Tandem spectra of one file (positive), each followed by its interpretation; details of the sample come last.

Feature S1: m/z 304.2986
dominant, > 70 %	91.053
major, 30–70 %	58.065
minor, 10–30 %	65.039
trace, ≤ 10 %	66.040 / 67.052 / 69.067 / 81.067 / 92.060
[M]+ of C21H38N; probably Benzododecinium, CCCCCCCCCCCC[N+](C)(C)Cc1ccccc1 or a near isomer. Confidence 0.88. Elutes at 2.6 min.
Peaks:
  58.065: C3H8N+
  65.039: C5H5+
  67.052: C5H7+
  91.053: C7H7+
Chance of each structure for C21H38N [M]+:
  Benzododecinium, CCCCCCCCCCCC[N+](C)(C)Cc1ccccc1 0.88
  something else 0.12

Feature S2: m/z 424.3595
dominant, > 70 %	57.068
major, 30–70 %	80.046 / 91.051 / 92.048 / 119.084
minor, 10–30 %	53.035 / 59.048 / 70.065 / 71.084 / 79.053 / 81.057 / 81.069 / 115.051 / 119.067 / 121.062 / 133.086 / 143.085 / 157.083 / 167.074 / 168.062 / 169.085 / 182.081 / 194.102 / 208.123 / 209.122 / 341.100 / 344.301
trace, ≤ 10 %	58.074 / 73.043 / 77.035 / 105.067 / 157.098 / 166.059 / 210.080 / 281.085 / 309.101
Best ion formula, uncertain: C22H50NO6+. A better scan would help confirm this. Confidence 0.82. Elutes at 2.6 min.
Peaks:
  57.068: C4H9+
  59.048: C3H7O+
  71.084: C5H11+
  79.053: C6H7+
  81.069: C6H9+
  119.084: C9H11+
  143.085: C11H11+
  169.085: C9H13O3+
  194.102: C7H16NO5+

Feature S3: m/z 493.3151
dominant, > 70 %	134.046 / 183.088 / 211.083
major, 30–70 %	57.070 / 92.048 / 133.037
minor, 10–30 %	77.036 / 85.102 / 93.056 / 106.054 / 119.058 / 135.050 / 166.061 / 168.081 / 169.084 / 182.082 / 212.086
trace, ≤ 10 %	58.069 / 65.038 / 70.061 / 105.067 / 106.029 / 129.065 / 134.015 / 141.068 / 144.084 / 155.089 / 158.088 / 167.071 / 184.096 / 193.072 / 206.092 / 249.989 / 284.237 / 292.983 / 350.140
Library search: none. No formula scored well. Low-mass fragments fit 85.102 C6H13+, 57.070 C4H9+. Elutes at 2.6 min.

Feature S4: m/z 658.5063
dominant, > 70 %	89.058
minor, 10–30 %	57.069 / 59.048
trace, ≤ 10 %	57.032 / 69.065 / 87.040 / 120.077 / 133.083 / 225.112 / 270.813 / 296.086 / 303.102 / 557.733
Best ion formula, uncertain: C33H72NO11+. Confidence 0.58. Elutes at 2.7 min.
Peaks:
  57.032: C3H5O+
  57.069: C4H9+
  59.048: C3H7O+
  89.058: C4H9O2+
  225.112: C12H17O4+
Chance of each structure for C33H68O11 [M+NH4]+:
  C13-Alcohol-10-ethoxylate, CCCCCCCCCCCCCOCCOCCOCCOCCOCCOCCOCCOCCOCCOCCO 0.20
  something else 0.80

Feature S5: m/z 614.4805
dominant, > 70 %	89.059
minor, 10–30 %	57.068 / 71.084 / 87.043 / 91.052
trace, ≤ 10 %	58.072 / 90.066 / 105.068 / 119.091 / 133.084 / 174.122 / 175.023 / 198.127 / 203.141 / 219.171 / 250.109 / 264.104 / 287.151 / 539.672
Best ion formula, uncertain: C31H68NO10+. Confidence 0.58. Elutes at 2.7 min.
Peaks:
  57.068: C4H9+
  87.043: C4H7O2+
  89.059: C4H9O2+
  133.084: C6H13O3+
  175.023: C6H7O6+
  198.127: C14H16N+
  203.141: C14H19O+
Chance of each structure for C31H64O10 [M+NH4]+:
  CCCCCCCCCCCCCOCCOCCOCCOCCOCCOCCOCCOCCOCCO 0.19
  something else 0.81

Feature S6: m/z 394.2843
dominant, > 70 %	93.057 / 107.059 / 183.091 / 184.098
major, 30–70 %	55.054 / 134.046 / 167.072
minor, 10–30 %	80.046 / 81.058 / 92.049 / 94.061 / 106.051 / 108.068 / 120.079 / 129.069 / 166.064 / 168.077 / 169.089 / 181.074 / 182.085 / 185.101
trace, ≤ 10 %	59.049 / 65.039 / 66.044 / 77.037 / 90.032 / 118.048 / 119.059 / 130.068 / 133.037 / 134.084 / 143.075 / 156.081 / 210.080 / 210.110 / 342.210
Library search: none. No formula scored well. Low-mass fragments fit 156.081 C11H10N+, 118.048 C4H8NO3+, 65.039 C5H5+, 59.049 C3H7O+, 55.054 C4H7+. Elutes at 2.7 min.

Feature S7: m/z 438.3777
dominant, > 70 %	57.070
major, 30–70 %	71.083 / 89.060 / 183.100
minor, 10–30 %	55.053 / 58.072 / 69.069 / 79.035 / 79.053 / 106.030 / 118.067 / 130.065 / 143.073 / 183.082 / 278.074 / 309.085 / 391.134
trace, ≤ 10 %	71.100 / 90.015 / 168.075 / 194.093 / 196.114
Likely formula C23H48O6 ([M+NH4]+, ion C23H52NO6+). A better scan would help confirm this. Confidence 0.79. Elutes at 2.8 min.
Peaks:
  55.053: C4H7+
  57.070: C4H9+
  69.069: C5H9+
  79.053: C6H7+
  183.100: C10H15O3+
Chance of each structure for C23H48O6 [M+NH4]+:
  2-[2-[2-[2-(2-tridecoxyethoxy)ethoxy]ethoxy]ethoxy]ethanol, CCCCCCCCCCCCCOCCOCCOCCOCCOCCO 0.21
  something else 0.79

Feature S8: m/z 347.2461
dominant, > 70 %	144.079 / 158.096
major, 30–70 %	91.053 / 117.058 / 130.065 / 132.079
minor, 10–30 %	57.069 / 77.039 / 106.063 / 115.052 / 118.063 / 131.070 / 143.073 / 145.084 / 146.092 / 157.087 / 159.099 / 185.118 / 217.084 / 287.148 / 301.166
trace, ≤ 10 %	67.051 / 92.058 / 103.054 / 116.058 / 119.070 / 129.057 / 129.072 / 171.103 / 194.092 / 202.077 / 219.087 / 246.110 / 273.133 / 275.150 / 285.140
Best ion formula, uncertain: C24H31N2+. Confidence 0.57. Elutes at 2.8 min.
Peaks:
  57.069: C4H9+
  77.039: C6H5+
  91.053: C7H7+
  103.054: C8H7+
  106.063: C7H8N+
  130.065: C9H8N+
  144.079: C10H10N+
  158.096: C11H12N+
Chance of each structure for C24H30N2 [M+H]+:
  CC1=CC(C)(C)Nc2ccc(C3(C)CC(C)(C)Nc4ccccc43)cc21 0.16
  something else 0.84

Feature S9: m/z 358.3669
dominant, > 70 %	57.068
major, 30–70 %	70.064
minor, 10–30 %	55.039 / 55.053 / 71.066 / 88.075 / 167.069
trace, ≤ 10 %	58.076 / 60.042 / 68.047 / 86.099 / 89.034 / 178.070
The ion is C22H48NO2+. A better scan would help confirm this. Much of the strong signal is not assigned to this ion. Elutes at 2.9 min.

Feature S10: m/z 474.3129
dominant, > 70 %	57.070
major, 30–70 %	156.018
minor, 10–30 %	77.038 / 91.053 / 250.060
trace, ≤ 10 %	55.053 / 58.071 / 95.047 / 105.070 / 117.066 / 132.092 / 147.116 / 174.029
Best ion formula, uncertain: C28H45NO3P+. Confidence 0.79. Elutes at 3.0 min.
Peaks:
  55.053: C4H7+
  57.070: C4H9+
  77.038: C6H5+
  91.053: C7H7+
  105.070: C8H9+
  147.116: C11H15+
  250.060: C12H13NO3P+
Chance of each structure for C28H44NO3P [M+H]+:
  CC(C)(C)c1ccc(OP(N)(=O)Oc2ccc(C(C)(C)C)cc2C(C)(C)C)c(C(C)(C)C)c1 (in silico) 0.15
  something else 0.85

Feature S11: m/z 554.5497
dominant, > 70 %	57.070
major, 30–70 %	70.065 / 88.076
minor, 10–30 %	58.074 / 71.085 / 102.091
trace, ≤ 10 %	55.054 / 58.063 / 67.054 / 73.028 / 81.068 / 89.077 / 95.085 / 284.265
Best ion formula, uncertain: C35H72NO3+. Confidence 0.88. Elutes at 3.0 min.
Peaks:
  55.054: C4H7+
  57.070: C4H9+
  67.054: C5H7+
  71.085: C5H11+
  73.028: C3H5O2+
  81.068: C6H9+
  95.085: C7H11+

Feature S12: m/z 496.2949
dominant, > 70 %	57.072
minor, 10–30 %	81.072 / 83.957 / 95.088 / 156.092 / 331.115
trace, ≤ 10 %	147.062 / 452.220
Best ion formula, uncertain: C28H44NNaO3P+. This ion alone may not settle the call. Much of the strong signal is not assigned to this ion. Elutes at 3.0 min.

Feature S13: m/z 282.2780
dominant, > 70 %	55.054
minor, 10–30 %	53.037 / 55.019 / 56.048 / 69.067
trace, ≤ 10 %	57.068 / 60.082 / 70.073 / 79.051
The ion is C18H36NO+. A better scan would help confirm this. Confidence 0.91. Elutes at 3.0 min.
Peaks:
  55.019: C3H3O+
  55.054: C4H7+
  60.082: C3H10N+
Chance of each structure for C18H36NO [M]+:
  C=CC(=O)CCCCCCCCCCCC[N+](C)(C)C (in silico) 0.11
  trimethyl-(13-methyl-12-oxotetradec-13-enyl)azanium, C=C(C)C(=O)CCCCCCCCCCC[N+](C)(C)C 0.03
  something else 0.86

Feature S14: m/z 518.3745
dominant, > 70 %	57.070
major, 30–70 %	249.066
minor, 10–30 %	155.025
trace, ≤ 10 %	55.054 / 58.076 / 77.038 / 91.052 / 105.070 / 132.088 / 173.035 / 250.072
Likely formula C31H49O3P ([M+NH4]+, ion C31H53NO3P+). Confidence 0.85. Elutes at 3.2 min.
Peaks:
  55.054: C4H7+
  57.070: C4H9+
  77.038: C6H5+
  105.070: C8H9+
  173.035: C7H10O3P+
  249.066: C13H14O3P+

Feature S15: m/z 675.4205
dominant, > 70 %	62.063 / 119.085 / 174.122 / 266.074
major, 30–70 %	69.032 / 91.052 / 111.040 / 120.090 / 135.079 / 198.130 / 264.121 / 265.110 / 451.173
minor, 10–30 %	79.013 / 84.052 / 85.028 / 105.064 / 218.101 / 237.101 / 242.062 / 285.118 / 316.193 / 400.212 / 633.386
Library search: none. No formula scored well. Low-mass fragments fit 119.085 C9H11+, 105.064 C3H9N2O2+. Elutes at 3.2 min.

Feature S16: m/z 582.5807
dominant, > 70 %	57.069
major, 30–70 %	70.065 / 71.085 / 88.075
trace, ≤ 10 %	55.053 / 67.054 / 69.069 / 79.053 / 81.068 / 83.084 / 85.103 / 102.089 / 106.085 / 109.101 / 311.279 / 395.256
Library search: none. Formula candidates: C37H76NO3+, score 0.79. The first would be C37H75NO3 as [M+H]+. Assuming C37H76NO3+: fragments: 109.101 C8H13+, 106.085 C4H12NO2+, 88.075 C4H10NO+, 83.084 C6H11+, 79.053 C6H7+, 71.085 C5H11+, 70.065 C4H8N+, 69.069 C5H9+, 67.054 C5H7+, 57.069 C4H9+, 55.053 C4H7+. Elutes at 3.2 min.

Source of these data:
Source: Antarctic bacteria
Instrument: Agilent QTOF
Study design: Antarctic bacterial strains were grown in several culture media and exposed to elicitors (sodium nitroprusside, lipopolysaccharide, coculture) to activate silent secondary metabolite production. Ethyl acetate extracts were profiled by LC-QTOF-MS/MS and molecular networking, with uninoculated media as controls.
Medium: IMA
Treatment: lipopolysaccharide (LPS)
Study: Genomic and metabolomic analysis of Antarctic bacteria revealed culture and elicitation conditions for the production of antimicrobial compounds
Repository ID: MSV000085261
